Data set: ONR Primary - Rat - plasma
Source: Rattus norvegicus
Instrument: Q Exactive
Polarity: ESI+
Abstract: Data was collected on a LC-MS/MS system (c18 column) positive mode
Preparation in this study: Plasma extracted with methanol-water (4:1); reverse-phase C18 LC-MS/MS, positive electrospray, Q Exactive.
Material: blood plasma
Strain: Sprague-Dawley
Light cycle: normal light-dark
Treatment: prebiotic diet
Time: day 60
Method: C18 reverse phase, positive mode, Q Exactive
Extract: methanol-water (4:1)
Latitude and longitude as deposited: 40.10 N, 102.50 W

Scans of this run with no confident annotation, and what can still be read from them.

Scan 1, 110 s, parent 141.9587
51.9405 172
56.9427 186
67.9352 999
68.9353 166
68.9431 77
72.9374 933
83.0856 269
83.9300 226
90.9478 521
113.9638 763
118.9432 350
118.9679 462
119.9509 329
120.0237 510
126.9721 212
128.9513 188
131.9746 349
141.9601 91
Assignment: Reads as inorganic or metal-containing ion.

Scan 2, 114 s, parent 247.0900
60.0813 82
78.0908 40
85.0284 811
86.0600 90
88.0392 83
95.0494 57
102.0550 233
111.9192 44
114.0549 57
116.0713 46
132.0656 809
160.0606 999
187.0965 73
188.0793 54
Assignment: No confident formula. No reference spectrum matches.

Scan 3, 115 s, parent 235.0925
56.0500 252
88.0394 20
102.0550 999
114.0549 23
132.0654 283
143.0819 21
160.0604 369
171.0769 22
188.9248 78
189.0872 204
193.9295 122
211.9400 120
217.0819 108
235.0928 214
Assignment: Likely Ethylenediaminetriacetic acid, O=C(O)CNCCN(CC(=O)O)CC(=O)O (C8H14N2O6, [M+H]+). Class: Carboxylic acids and derivatives.
Candidates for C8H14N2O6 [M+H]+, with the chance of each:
- 0.73 Ethylenediaminetriacetic acid, O=C(O)CNCCN(CC(=O)O)CC(=O)O
- 0.27 something else
Peak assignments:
- 56.0500 C3H6N+
- 102.0550 C4H8NO2+
- 132.0654 C5H10NO3+
- 160.0604 C6H10NO4+
- 189.0872 C7H13N2O4+
- 217.0819 C8H13N2O5+
- 235.0928 precursor
